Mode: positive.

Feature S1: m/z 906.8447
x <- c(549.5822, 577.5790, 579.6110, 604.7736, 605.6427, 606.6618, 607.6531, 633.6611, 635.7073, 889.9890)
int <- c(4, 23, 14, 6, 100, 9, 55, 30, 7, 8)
Best ion formula, uncertain: C57H112NO6+. A better scan would help confirm this. It comes off at 72.8 min.

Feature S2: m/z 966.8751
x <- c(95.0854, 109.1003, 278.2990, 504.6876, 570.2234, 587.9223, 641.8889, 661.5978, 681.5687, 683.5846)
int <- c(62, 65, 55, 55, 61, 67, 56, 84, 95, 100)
Best ion formula, uncertain: C63H114NO5+. What was isolated is the M+2 isotope of that ion. It comes off at 72.7 min.

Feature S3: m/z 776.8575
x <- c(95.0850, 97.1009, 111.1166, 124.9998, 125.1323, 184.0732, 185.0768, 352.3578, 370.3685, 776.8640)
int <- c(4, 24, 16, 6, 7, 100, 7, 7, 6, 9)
By mass alone: 125.1323 C9H17+, 111.1166 C8H15+, 97.1009 C7H13+. It comes off at 72.9 min.

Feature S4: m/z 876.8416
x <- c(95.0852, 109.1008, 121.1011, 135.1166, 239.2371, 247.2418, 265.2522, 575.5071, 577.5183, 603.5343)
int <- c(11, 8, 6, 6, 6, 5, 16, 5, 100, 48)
By mass alone: 135.1166 C10H15+, 121.1011 C9H13+, 109.1008 C8H13+, 95.0852 C7H11+. It comes off at 72.7 min.

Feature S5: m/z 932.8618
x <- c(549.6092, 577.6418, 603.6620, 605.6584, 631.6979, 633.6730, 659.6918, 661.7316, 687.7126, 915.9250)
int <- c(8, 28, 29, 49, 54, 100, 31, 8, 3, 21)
Composition C59H114NO6+; not identified further. A better scan would help confirm this. It comes off at 72.6 min.

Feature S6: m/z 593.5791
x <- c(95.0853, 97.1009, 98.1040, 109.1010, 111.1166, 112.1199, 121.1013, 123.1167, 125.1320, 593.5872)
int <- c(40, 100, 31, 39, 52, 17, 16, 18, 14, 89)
By mass alone: 125.1320 C9H17+, 123.1167 C9H15+, 121.1013 C9H13+, 111.1166 C8H15+, 109.1010 C8H13+, 97.1009 C7H13+, 95.0853 C7H11+. It comes off at 72.9 min.

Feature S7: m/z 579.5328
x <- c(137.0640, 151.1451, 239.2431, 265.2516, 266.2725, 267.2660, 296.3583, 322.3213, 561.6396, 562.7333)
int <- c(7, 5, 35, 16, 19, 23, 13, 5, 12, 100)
Composition C37H71O4+; not identified further. A better scan would help confirm this. It comes off at 72.9 min.

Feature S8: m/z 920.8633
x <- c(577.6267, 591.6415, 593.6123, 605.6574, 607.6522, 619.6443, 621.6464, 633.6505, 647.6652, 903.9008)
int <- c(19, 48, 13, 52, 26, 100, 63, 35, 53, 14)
Best ion formula, uncertain: C58H114NO6+. A better scan would help confirm this. It comes off at 72.8 min.

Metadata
Sample origin: Homo sapiens
Instrument: LTQ Orbitrap Velos
Preparation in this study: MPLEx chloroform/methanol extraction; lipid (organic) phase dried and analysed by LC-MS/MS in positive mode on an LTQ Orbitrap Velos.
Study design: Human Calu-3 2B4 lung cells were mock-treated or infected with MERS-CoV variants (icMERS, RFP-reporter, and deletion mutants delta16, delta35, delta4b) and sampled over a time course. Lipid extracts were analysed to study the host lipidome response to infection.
Sample metadata: treatment: MERS-CoV delta16 mutant infection; material: Calu-3 2B4 cells; method: lipidomics, positive mode; time: 18 hours
Project: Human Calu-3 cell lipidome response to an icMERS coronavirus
